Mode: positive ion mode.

Spectrum(spectrum_id=1, pepmass=615.2708, masses=[369.1754, 351.1608, 248.1091, 247.1113, 240.1322, 229.1501, 222.1250, 209.0909, 129.1044, 120.0758], heights=[14, 12, 5, 100, 12, 6, 7, 7, 7, 5], assignment=["", "", "", "", "", "", "", "", "", "C3H10N3O2+"])
ID: Best ion formula, uncertain: C33H36FN6O5+. Confidence 0.58. Retention time: 2.0 min.
Ranked candidates for C33H35FN6O5 [M+H]+: COC(=O)c1ccc2nc(C(C)N3CCN(c4cccc(OCc5ccc(C#N)cc5F)n4)CC3CO)n(CC3CCO3)c2c1 (0.05) | [C-]#[N+]c1ccc(COc2cccc(N3CCN(C(C)c4nc5ccc(C(=O)OC)cc5n4CC4CCO4)C(CO)C3)n2)c(F)c1 (0.04) | [C-]#[N+]c1ccc(COc2cc(OC)cc(N3CCN(C(C)c4nc5ccc(C(=O)OC)cc5n4CC4CCO4)CC3)n2)c(F)c1 (0.03) | none of these (0.88)

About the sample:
Sample origin: Pseudomonas aeruginosa
Instrument: microTOF LC
Run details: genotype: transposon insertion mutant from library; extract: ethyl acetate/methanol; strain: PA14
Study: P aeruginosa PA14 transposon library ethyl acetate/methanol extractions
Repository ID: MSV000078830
